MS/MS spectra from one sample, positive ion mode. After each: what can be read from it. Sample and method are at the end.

add_spectrum(title="S1", charge="1+", parent_mz=792.5895, ions=[(95.0430,0.024),(109.0790,0.031),(184.1080,1.000),(264.3011,0.031),(314.2220,0.120,"C21H30O2+•"),(315.3040,0.226,"C23H39+"),(495.5121,0.032),(519.5720,0.037),(547.3010,0.026),(575.4290,0.023),(577.5860,0.026),(609.5310,0.033),(651.5760,0.071),(733.5720,0.047),(775.4530,0.061)])
Result: Tentatively the lipid PC 38:4 (C46H84NO8P, [M+H-H2O]+). A better scan would help confirm this. It comes off at 37.6 min.

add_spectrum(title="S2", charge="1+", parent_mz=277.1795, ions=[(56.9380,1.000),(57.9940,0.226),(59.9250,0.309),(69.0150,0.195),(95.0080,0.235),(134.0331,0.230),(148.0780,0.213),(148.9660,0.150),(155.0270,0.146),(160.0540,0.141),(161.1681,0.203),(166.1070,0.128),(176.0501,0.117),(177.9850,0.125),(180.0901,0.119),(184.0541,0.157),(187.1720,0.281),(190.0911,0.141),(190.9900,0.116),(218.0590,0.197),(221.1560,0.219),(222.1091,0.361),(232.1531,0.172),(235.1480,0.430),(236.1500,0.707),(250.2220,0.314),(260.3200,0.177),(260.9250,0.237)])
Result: Tentative composition C17H25O3+. This ion alone may not settle the call. Some main peaks are unassigned, so the spectrum may be mixed. It comes off at 37.5 min.

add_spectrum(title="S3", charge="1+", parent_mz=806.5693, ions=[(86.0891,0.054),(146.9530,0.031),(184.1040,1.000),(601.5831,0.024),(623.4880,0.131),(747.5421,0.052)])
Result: Tentative composition C46H81NO8P+. A better scan would help confirm this. Some main peaks are unassigned, so the spectrum may be mixed. It comes off at 37.4 min.

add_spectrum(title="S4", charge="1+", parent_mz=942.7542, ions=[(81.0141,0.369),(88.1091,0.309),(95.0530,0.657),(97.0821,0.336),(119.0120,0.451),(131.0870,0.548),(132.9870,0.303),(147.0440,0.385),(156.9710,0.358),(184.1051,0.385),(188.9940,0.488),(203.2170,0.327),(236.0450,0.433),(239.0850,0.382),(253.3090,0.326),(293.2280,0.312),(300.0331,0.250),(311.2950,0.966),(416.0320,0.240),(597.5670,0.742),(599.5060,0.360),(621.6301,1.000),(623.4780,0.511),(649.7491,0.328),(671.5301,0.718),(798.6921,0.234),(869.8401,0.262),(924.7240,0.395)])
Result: Tentative composition C61H100NO6+. It comes off at 37.6 min.

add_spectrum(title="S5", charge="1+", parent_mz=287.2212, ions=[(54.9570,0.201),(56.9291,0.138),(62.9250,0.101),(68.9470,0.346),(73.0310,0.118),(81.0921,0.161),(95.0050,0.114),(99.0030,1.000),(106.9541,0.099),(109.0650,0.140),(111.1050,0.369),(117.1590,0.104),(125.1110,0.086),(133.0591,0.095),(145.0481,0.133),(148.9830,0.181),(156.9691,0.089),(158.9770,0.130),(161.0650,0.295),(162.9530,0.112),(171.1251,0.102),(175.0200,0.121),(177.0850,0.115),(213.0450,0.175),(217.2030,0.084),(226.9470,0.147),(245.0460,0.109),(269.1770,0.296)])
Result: No formula scored well. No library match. It comes off at 37.6 min.

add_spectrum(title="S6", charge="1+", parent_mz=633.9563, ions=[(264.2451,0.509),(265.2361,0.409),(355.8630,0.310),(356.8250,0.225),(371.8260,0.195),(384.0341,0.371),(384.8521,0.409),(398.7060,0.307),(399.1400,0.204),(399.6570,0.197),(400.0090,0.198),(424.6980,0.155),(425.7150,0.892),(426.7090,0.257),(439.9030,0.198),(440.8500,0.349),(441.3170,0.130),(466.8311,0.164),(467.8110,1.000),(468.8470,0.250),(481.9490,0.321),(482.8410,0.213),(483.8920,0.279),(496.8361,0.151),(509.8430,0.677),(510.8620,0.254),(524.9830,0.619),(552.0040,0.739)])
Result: Likely inorganic or metal-containing ion. It comes off at 37.5 min.

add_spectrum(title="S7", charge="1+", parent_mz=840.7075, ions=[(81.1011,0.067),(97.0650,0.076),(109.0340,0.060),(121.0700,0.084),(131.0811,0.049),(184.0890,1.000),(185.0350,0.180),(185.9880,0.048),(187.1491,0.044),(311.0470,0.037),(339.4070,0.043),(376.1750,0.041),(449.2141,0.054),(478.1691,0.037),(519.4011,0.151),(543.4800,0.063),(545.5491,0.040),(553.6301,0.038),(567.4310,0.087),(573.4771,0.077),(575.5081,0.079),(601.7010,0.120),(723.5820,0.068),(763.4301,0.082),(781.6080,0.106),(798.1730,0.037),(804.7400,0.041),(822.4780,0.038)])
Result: Tentative composition C53H94NO6+. It comes off at 37.5 min.

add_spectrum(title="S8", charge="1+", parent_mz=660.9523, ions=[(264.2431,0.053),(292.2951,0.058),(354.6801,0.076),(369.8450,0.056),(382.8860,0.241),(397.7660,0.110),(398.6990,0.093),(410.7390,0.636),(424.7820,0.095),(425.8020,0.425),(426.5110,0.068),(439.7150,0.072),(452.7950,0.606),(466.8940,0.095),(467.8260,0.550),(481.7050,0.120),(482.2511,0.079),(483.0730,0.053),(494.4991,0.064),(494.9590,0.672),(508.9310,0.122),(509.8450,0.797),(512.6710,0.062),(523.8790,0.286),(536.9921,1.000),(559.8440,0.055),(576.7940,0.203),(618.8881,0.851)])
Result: Likely inorganic or metal-containing ion. It comes off at 37.5 min.

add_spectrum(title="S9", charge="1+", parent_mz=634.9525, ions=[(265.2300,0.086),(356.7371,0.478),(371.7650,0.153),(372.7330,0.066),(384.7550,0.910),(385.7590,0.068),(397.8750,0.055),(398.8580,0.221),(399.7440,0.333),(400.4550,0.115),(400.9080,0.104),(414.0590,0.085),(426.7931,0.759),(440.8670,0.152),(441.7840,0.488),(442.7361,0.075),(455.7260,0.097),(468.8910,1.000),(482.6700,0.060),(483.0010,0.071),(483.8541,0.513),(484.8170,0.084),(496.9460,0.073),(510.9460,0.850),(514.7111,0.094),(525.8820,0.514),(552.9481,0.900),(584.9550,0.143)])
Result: Likely inorganic or metal-containing ion. It comes off at 37.5 min.

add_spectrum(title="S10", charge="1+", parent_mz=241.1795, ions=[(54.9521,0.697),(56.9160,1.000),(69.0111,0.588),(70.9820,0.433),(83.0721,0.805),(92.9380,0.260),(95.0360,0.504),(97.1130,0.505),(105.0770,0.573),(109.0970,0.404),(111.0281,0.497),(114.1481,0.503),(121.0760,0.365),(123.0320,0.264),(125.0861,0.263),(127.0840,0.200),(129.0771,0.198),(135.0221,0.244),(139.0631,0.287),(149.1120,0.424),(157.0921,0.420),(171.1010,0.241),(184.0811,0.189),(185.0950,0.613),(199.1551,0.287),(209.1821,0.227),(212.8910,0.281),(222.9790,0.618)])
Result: No formula scored well. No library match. It comes off at 37.5 min.

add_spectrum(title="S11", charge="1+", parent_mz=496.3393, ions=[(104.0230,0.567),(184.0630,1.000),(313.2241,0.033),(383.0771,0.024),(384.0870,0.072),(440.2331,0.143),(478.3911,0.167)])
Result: Tentative composition C24H51NO7P+. A better scan would help confirm this. It comes off at 37.5 min.

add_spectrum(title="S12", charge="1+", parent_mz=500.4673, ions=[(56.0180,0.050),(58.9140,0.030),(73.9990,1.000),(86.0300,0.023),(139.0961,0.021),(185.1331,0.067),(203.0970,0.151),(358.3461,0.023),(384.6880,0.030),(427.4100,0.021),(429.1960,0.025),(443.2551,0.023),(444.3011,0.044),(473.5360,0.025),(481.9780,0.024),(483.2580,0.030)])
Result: Tentative composition C30H62NO4+. It comes off at 37.5 min.

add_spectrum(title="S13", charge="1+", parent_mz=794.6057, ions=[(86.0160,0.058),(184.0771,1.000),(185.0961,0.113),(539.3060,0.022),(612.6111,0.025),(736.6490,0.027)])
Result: Ion formula C46H85NO7P+; adduct and structure open. It comes off at 37.5 min.

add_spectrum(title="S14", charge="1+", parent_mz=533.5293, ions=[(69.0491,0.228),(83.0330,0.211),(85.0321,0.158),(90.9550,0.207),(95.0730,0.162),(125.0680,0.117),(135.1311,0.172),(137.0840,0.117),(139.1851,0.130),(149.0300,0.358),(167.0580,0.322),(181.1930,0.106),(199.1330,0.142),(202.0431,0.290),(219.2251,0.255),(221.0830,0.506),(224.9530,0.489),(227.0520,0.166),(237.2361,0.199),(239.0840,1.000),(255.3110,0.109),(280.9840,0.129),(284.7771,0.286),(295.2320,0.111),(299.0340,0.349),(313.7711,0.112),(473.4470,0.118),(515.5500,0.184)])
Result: Tentative composition C36H69O2+. Some main peaks are unassigned, so the spectrum may be mixed. It comes off at 37.4 min.

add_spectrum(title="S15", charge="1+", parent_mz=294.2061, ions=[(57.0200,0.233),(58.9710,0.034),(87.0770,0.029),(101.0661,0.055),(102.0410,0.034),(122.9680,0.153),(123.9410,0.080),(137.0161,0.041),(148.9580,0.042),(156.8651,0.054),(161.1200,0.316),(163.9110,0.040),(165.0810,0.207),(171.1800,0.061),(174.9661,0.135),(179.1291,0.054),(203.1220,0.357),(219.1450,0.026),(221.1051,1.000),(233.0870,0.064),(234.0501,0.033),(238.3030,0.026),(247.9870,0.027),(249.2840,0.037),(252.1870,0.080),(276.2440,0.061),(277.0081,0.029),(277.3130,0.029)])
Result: Tentative composition C17H28NO3+. It comes off at 37.5 min.

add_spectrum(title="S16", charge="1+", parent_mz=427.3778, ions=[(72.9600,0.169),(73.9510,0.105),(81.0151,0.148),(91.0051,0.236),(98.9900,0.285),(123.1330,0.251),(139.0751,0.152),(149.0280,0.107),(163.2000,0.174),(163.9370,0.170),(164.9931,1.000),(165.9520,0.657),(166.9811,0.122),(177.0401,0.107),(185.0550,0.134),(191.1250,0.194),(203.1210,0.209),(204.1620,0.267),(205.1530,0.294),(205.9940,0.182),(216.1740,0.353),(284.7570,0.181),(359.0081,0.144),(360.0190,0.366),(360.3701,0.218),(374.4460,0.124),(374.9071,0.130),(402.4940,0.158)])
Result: Ion formula C26H51O4+; adduct and structure open. A better scan would help confirm this. Some main peaks are unassigned, so the spectrum may be mixed. It comes off at 37.6 min.

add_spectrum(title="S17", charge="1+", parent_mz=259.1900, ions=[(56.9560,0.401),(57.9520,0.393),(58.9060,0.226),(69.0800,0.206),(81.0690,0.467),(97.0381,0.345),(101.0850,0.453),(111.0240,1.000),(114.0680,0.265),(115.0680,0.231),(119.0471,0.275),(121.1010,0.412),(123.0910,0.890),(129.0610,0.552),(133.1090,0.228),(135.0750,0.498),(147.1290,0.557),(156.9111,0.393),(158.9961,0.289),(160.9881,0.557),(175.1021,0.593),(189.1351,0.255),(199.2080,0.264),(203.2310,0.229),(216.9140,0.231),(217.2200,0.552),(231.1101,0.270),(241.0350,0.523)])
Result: No formula scored well. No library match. It comes off at 37.4 min.

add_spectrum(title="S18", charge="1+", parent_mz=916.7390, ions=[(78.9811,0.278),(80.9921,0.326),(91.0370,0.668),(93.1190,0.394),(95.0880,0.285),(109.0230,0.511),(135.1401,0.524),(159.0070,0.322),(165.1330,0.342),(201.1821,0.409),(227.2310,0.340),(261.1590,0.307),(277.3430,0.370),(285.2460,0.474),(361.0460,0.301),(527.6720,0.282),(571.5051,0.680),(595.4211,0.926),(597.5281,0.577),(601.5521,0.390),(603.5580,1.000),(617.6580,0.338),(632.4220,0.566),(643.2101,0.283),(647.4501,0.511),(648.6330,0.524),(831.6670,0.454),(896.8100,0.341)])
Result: Tentative composition C59H98NO6+. It comes off at 37.5 min.

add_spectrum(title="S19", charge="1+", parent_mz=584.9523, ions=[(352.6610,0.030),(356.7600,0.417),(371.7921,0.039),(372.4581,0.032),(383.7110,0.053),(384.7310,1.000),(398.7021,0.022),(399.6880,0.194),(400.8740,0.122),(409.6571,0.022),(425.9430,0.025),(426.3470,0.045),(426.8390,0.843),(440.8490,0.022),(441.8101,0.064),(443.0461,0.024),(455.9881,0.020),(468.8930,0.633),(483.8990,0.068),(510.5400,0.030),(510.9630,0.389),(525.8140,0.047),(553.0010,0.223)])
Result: Likely inorganic or metal-containing ion. It comes off at 37.5 min.

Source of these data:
Source: Homo sapiens
MS platform: Orbitrap Eclipse
Method: MS/MS in quadrupole linear ion trap
Material: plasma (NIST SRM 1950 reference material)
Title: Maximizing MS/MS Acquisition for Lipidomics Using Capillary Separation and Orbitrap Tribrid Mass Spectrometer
Tags: lipidomics, nanoLC, tribrid instrument
